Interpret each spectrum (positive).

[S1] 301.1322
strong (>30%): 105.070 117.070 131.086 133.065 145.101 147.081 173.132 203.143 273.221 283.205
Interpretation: Low-mass fragments fit 145.101 C11H13+, 131.086 C10H11+, 117.070 C9H9+, 105.070 C8H9+. No confident formula. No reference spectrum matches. The spectrum may be mixed. Observed at 13.1 min. Collision energy 32.

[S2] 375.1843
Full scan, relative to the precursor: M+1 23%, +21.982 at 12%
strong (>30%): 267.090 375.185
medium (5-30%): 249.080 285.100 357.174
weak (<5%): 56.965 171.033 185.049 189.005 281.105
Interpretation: Likely metal adduct ion. Observed at 13.1 min. Collision energy 32.

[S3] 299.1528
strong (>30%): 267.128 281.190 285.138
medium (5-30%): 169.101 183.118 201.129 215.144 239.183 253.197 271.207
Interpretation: Neutral losses: CH4O to 267.128. Low-mass fragments fit 169.101 C13H13+. No confident formula. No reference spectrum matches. The spectrum may be mixed. Observed at 13.1 min. Collision energy 32.

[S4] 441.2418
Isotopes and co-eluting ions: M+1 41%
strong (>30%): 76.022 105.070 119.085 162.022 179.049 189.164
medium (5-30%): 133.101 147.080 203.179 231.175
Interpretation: Tentative formulas, best first: C22H37N2O5S+ 0.64. Assuming C22H37N2O5S+: main product ions: 231.175 C16H23O+, 203.179 C15H23+, 189.164 C14H21+, 162.022 C5H8NO3S+, 147.080 C10H11O+, 133.101 C10H13+, 119.085 C9H11+, 105.070 C8H9+, 76.022 C2H6NS+. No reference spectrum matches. Observed at 13.1 min. Collision energy 32.

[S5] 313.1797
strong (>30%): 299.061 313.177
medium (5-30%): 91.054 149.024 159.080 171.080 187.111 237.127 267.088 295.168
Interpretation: Low-mass fragments fit 91.054 C7H7+. Commonly read as 91.054 (benzyl or tropylium), though other structures fit. No confident formula. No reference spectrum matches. The spectrum may be mixed. Observed at 13.1 min. Collision energy 32.

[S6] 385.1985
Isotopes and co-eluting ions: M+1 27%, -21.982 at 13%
strong (>30%): 353.172 [C20H26NaO4+] 385.199 [C21H30NaO5+ (precursor)]
medium (5-30%): 283.131 [C16H20NaO3+]
Interpretation: Best ion formula, uncertain: C21H30NaO5+. Observed at 13.1 min. Collision energy 32.
Possible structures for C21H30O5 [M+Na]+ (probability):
Eurotiumide G, CCCCCC1OC(OC)c2c3c(cc(O)c2C1OC)C=CC(C)(C)O3: 15%
none of these: 85%

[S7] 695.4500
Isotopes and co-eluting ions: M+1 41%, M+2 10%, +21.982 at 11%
strong (>30%): 359.219 [C20H32NaO4+]
weak (<5%): 341.203
Interpretation: Best ion formula, uncertain: C40H64NaO8+. Observed at 13.1 min. Collision energy 32.

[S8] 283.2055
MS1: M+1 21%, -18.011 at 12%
strong (>30%): 283.206 [C20H27O+ (precursor)]
medium (5-30%): 105.070 [C8H9+] 143.086 [C11H11+] 147.081 [C10H11O+] 185.133 [C14H17+] 187.112 [C13H15O+] 199.149 [C15H19+] 203.143 [C14H19O+] 209.133 [C16H17+] 265.194
Interpretation: Composition C20H27O+; not identified further. Observed at 13.1 min. Collision energy 32.

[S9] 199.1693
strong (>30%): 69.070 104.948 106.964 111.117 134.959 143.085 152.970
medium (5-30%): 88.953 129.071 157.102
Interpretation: Composition C12H23O2+; not identified further. Much of the strong signal is not assigned to this ion. The spectrum may be mixed. Observed at 13.1 min. Collision energy 32.

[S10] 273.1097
strong (>30%): 105.070 [C8H9+] 119.086 [C9H11+] 133.065 [C9H9O+] 147.080 [C10H11O+] 147.117 [C11H15+] 159.117 [C12H15+] 161.133 [C12H17+] 175.148 203.143 255.211
Interpretation: Composition C14H18NaO4+; not identified further. Class: Benzene and substituted derivatives. Another ion of the same compound would help confirm this. The spectrum may be mixed. Observed at 13.1 min. Collision energy 32.

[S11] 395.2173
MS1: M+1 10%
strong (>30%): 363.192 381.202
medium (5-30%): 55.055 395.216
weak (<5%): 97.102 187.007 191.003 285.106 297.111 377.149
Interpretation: Neutral losses: CH4O to 363.192. Low-mass fragments fit 55.055 C4H7+. Tentative formulas, best first: C20H31N2O6+ 0.42. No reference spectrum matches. Observed at 13.1 min. Collision energy 32.

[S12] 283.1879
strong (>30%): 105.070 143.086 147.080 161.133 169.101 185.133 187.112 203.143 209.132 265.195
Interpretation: Best ion formula, uncertain: C14H28NaO4+. A better scan would help confirm this. The spectrum may be mixed. Observed at 13.1 min. Collision energy 32.

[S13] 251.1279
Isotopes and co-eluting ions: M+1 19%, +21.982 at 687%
strong (>30%): 149.024 [C8H5O3+]
medium (5-30%): 98.984 177.055 [C10H9O3+]
weak (<5%): 57.070 161.011 173.010 173.133 191.143 219.138 237.148
Interpretation: Likely formula C14H18O4 ([M+H]+, ion C14H19O4+). Class: Benzene and substituted derivatives. Observed at 13.1 min. Collision energy 32.
Possible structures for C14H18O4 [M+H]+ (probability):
2-O-butyl 1-O-ethyl benzene-1,2-dicarboxylate, CCCCOC(=O)c1ccccc1C(=O)OCC: 7%
1-O-ethyl 2-O-(2-methylpropyl) benzene-1,2-dicarboxylate, CCOC(=O)c1ccccc1C(=O)OCC(C)C: 4%
none of these: 89%

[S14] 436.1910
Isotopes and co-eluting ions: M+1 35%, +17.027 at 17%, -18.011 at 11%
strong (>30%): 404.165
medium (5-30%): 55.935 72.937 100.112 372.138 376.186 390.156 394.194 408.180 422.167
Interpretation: Neutral losses: CH4O to 404.165. Tentative formulas, best first: C29H26NO3+ 0.62. If right, neutral C29H25NO3, [M+H]+. Assuming C29H26NO3+: fragment formulas: 404.165 C28H22NO2+, 372.138 C27H18NO+, 100.112 C6H14N+. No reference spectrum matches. Observed at 13.1 min. Collision energy 32.

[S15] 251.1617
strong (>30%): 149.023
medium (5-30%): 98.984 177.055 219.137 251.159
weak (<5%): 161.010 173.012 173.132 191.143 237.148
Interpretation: Best ion formula, uncertain: C13H24NaO3+. Another ion of the same compound would help confirm this. Much of the strong signal is not assigned to this ion. The spectrum may be mixed. Observed at 13.1 min. Collision energy 32.

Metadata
Sample origin: Homo sapiens
MS platform: Thermo Q Exactive HF-X Orbitrap
Sample: birth outcome: Not-live birth; clinical group: low semen quality; material: seminal plasma; chromatography: Reversed phase; Acquity UPLC HSS T3 C18 (100 x 2.1mm, 1.8um); seminal quality: LSQ
Title: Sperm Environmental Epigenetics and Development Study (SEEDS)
